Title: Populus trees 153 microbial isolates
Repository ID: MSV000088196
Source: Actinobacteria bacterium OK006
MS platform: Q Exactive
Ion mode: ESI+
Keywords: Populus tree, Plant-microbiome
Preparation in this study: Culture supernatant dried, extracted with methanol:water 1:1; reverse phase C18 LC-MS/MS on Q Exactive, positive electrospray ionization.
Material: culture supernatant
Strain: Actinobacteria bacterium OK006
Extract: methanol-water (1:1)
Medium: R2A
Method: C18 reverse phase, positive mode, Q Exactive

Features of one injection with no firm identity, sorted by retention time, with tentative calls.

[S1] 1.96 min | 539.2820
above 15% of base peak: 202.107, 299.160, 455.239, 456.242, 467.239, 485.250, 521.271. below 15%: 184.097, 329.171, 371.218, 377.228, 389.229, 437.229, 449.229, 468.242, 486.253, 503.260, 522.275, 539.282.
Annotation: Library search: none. No confident formula. Mass differences fit H2O to 521.271, 3 H2O to 485.250.

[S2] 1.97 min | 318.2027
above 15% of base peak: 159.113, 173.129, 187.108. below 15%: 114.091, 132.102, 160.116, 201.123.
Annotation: C14H28N3O5+; most likely C14H27N3O5 as [M+H]+. No structure assigned. Class: Carboxylic acids and derivatives.
Fragment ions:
  132.102 = C6H14NO2+
  159.113 = C7H15N2O2+
  173.129 = C8H17N2O2+
  187.108 = C8H15N2O3+
  201.123 = C9H17N2O3+
Chance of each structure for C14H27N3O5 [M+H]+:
  Ser-Val-Leu, CC(C)CC(NC(=O)C(NC(=O)C(N)CO)C(C)C)C(=O)O (0.25)
  Ser-Val-Ile, CCC(C)C(NC(=O)C(NC(=O)C(N)CO)C(C)C)C(=O)O (0.12)
  other (0.63)

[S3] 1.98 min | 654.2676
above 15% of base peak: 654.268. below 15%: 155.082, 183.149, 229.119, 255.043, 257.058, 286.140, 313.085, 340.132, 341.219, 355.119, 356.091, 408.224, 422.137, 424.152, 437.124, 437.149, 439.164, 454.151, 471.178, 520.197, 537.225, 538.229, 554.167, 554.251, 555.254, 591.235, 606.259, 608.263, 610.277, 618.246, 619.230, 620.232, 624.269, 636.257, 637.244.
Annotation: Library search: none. Formula candidates: C31H37FN7O8+, score 0.60; C34H36N7O7+, score 0.27; C33H40N3O11+, score 0.12. If right, neutral C31H36FN7O8, [M+H]+. Assuming C31H37FN7O8+: fragments: 637.244 C31H34FN6O8+, 636.257 C31H35FN7O7+, 619.230 C31H32FN6O7+, 618.246 C31H33FN7O6+, 610.277 C30H37FN7O6+, 608.263 C30H35FN7O6+, 591.235 C30H32FN6O6+, 554.167 C26H25FN5O8+, 437.124 C24H21O8+, 257.058 C11H6FN6O+, 229.119 C10H17N2O4+, 183.149 C10H19N2O+, 155.082 C7H11N2O2+. Mass differences fit H2O to 636.257, H2O + NH3 to 619.230, 2 H2O to 618.246, CH2O2 to 608.263.

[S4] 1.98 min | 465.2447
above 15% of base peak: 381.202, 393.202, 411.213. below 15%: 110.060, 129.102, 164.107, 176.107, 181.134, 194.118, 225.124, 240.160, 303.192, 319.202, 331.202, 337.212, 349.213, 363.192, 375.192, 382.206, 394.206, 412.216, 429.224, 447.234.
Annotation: Tentative composition C20H37N2O10+.
Fragment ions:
  110.060 = C6H8NO+
  164.107 = C10H14NO+
  176.107 = C11H14NO+
  181.134 = C10H17N2O+
  194.118 = C11H16NO2+
  225.124 = C11H17N2O3+
  240.160 = C13H22NO3+
  303.192 = C14H27N2O5+
  319.202 = C18H27N2O3+
  331.202 = C19H27N2O3+
  337.212 = C18H29N2O4+
  349.213 = C19H29N2O4+
  363.192 = C19H27N2O5+
  375.192 = C20H27N2O5+ (loss of H10O5)
  381.202 = C19H29N2O6+ (loss of CH8O4)
  393.202 = C20H29N2O6+ (loss of H8O4)
  411.213 = C20H31N2O7+ (loss of 3 H2O)
  429.224 = C20H33N2O8+ (loss of 2 H2O)
  447.234 = C20H35N2O9+ (loss of H2O)

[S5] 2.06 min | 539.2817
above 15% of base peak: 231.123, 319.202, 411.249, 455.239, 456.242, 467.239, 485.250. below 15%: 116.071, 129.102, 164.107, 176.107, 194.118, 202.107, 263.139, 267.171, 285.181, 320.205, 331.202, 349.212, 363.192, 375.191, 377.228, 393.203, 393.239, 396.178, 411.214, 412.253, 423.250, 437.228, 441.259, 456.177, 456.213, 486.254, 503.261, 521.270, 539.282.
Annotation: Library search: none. No confident formula. Mass differences fit 3 H2O to 485.250. Fragments with one fitting formula: 164.107 C10H14NO+, 129.102 C6H13N2O+.

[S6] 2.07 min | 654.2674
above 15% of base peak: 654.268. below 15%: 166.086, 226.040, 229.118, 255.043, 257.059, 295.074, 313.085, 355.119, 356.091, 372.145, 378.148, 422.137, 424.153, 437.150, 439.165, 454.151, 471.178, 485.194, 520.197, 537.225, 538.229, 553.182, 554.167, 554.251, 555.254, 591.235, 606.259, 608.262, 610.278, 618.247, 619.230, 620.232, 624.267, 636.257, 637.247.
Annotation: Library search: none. Formula candidates: C33H40N3O11+, score 0.09. Mass differences fit H2O to 636.257, H2O + NH3 to 619.230, 2 H2O to 618.247, CH2O2 to 608.262.

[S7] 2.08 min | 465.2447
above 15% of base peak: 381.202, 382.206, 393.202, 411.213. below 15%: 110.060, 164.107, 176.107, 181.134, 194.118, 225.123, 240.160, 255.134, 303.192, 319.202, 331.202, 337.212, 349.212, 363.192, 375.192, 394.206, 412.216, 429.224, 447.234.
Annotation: Tentative composition C20H37N2O10+.
Fragment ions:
  110.060 = C6H8NO+
  164.107 = C10H14NO+
  176.107 = C11H14NO+
  181.134 = C10H17N2O+
  194.118 = C11H16NO2+
  225.123 = C11H17N2O3+
  240.160 = C13H22NO3+
  303.192 = C14H27N2O5+
  319.202 = C18H27N2O3+
  331.202 = C19H27N2O3+
  337.212 = C18H29N2O4+
  349.212 = C19H29N2O4+
  363.192 = C19H27N2O5+
  381.202 = C19H29N2O6+ (loss of CH8O4)
  393.202 = C20H29N2O6+ (loss of H8O4)
  411.213 = C20H31N2O7+ (loss of 3 H2O)
  429.224 = C20H33N2O8+ (loss of 2 H2O)
  447.234 = C20H35N2O9+ (loss of H2O)

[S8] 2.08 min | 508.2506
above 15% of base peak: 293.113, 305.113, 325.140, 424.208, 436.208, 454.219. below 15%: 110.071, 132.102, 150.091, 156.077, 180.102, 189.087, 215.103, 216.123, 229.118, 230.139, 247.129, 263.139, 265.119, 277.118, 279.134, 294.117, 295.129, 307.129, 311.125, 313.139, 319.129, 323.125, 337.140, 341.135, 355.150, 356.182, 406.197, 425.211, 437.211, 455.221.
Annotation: Tentative composition C22H34N7O7+. The call may need more than this one scan.
Fragment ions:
  110.071 = C5H8N3+
  132.102 = C6H14NO2+
  150.091 = C9H12NO+
  180.102 = C10H14NO2+
  189.087 = C7H13N2O4+
  215.103 = C9H15N2O4+
  216.123 = C10H18NO4+
  229.118 = C10H17N2O4+
  247.129 = C10H19N2O5+
  263.139 = C14H19N2O3+
  265.119 = C13H17N2O4+
  277.118 = C14H17N2O4+
  293.113 = C14H17N2O5+
  295.129 = C14H19N2O5+
  305.113 = C15H17N2O5+
  307.129 = C15H19N2O5+
  311.125 = C14H19N2O6+
  319.129 = C16H19N2O5+
  323.125 = C15H19N2O6+
  325.140 = C15H21N2O6+
  341.135 = C15H21N2O7+
  355.150 = C16H23N2O7+
  406.197 = C20H28N3O6+
  454.219 = C22H28N7O4+ (loss of 3 H2O)

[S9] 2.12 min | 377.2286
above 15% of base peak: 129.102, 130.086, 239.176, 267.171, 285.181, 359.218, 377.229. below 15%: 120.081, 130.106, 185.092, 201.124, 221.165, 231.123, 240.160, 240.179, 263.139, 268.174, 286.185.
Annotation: C17H33N2O7+; most likely C17H32N2O7 as [M+H]+. No structure assigned.
Fragment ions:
  120.081 = C8H10N+
  129.102 = C6H13N2O+
  130.086 = C6H12NO2+
  185.092 = C8H13N2O3+
  231.123 = C11H19O5+
  239.176 = C13H23N2O2+
  263.139 = C14H19N2O3+
  267.171 = C14H23N2O3+
  285.181 = C14H25N2O4+ (loss of C3H8O3)
  359.218 = C17H31N2O6+ (loss of H2O)
  377.229 = C17H33N2O7+ (precursor)

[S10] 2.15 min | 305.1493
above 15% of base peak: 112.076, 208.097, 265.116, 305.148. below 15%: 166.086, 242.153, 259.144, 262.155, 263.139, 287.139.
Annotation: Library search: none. Formula candidates: C16H21N2O4+, score 0.86. If right, neutral C16H20N2O4, [M+H]+. Assuming C16H21N2O4+: fragment formulas: 287.139 C16H19N2O3+, 263.139 C14H19N2O3+, 259.144 C15H19N2O2+, 208.097 C11H14NO3+, 112.076 C6H10NO+. Mass differences fit CH2O2 to 259.144.

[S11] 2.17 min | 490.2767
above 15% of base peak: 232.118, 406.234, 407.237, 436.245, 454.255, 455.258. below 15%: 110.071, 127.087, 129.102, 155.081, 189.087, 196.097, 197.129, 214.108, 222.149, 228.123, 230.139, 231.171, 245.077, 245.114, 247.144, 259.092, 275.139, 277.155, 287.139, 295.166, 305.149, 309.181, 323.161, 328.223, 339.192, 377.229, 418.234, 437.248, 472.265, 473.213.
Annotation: Tentative composition C22H40N3O9+. This scan alone may not settle the call.
Fragment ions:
  110.071 = C5H8N3+
  127.087 = C6H11N2O+
  129.102 = C6H13N2O+
  155.081 = C7H11N2O2+
  189.087 = C7H13N2O4+
  196.097 = C10H14NO3+
  197.129 = C10H17N2O2+
  214.108 = C10H16NO4+
  222.149 = C13H20NO2+
  228.123 = C11H18NO4+
  230.139 = C11H20NO4+
  231.171 = C11H23N2O3+
  232.118 = C10H18NO5+
  245.077 = C9H13N2O6+
  245.114 = C10H17N2O5+
  247.144 = C14H19N2O2+
  259.092 = C10H15N2O6+
  295.166 = C15H23N2O4+
  309.181 = C16H25N2O4+
  328.223 = C16H30N3O4+
  339.192 = C17H27N2O5+
  377.229 = C17H33N2O7+
  406.234 = C21H32N3O5+ (loss of CH8O4)
  418.234 = C22H32N3O5+ (loss of H8O4)
  436.245 = C22H34N3O6+ (loss of 3 H2O)
  454.255 = C22H36N3O7+ (loss of 2 H2O)
  472.265 = C22H38N3O8+ (loss of H2O)

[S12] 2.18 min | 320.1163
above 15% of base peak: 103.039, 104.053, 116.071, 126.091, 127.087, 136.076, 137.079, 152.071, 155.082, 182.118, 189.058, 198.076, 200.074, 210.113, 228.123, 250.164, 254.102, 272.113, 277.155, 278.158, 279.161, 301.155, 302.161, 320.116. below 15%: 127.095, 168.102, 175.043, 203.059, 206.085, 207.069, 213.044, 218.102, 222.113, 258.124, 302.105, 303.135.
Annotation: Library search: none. No confident formula. Mass differences fit H2O to 302.105, CH4S to 272.113. Fragments with one fitting formula: 168.102 C9H14NO2+, 155.082 C7H11N2O2+, 152.071 C8H10NO2+, 136.076 C8H10NO+, 127.087 C6H11N2O+, 126.091 C7H12NO+, 116.071 C5H10NO2+, 103.039 C4H7O3+. Often a marker: 136.076 (tyrosine immonium); isomers are possible.

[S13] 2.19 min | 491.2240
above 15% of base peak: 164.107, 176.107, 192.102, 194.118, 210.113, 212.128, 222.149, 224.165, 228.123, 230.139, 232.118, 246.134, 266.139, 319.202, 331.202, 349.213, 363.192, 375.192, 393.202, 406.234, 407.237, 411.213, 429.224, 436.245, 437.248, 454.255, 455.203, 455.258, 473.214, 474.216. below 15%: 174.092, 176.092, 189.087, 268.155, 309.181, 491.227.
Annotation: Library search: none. No confident formula. Mass differences fit H2O to 473.214, 2 H2O to 455.203. Fragments with one fitting formula: 164.107 C10H14NO+.

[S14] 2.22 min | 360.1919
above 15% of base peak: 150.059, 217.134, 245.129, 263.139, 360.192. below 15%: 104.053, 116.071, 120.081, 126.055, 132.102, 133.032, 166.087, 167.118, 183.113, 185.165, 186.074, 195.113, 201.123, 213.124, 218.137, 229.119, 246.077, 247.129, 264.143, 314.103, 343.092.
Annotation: Tentatively Pro-Pro-Phe, O=C(O)C(Cc1ccccc1)NC(=O)C1CCCN1C(=O)C1CCCN1 or a related isomer (C19H25N3O4, [M+H]+). Class: Polypeptides.
Fragment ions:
  116.071 = C5H10NO2+
  120.081 = C8H10N+
  126.055 = C6H8NO2+
  132.102 = C6H14NO2+
  166.087 = C9H12NO2+
  183.113 = C9H15N2O2+
  185.165 = C10H21N2O+
  195.113 = C10H15N2O2+
  201.123 = C9H17N2O3+
  213.124 = C10H17N2O3+
  217.134 = C13H17N2O+
  229.119 = C10H17N2O4+
  245.129 = C14H17N2O2+
  263.139 = C14H19N2O3+ (loss of C5H7NO)
  360.192 = C19H26N3O4+ (precursor)
Chance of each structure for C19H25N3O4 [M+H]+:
  Pro-Pro-Phe, O=C(O)C(Cc1ccccc1)NC(=O)C1CCCN1C(=O)C1CCCN1 (0.54)
  Pro-Phe-Pro, O=C(NC(Cc1ccccc1)C(=O)N1CCCC1C(=O)O)C1CCCN1 (0.07)
  Phe-Pro-Pro, NC(Cc1ccccc1)C(=O)N1CCCC1C(=O)N1CCCC1C(=O)O (0.03)
  other (0.36)

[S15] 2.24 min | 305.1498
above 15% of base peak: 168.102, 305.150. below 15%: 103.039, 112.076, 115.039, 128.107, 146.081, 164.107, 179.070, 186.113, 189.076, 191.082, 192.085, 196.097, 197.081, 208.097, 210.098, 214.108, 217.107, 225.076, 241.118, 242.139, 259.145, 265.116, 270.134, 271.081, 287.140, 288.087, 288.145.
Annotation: Tentative composition C16H21N2O4+. May be an in-source fragment.
Fragment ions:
  103.039 = C4H7O3+
  112.076 = C6H10NO+
  128.107 = C7H14NO+
  146.081 = C6H12NO3+
  168.102 = C9H14NO2+
  186.113 = C9H16NO3+
  191.082 = C10H11N2O2+
  196.097 = C10H14NO3+
  197.081 = C10H13O4+
  208.097 = C11H14NO3+ (loss of C5H7NO)
  214.108 = C10H16NO4+ (loss of C6H5N)
  241.118 = C11H17N2O4+ (loss of C5H4)
  259.145 = C15H19N2O2+ (loss of CH2O2)
  287.140 = C16H19N2O3+ (loss of H2O)
  305.150 = C16H21N2O4+ (precursor)

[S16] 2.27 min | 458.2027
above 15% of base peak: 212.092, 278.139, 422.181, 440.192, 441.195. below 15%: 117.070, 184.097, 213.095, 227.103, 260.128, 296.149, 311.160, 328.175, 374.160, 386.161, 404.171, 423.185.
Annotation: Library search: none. No confident formula. Mass differences fit H2O to 440.192, 2 H2O to 422.181, C6H12O6 to 278.139. Fragments with one fitting formula: 117.070 C9H9+.
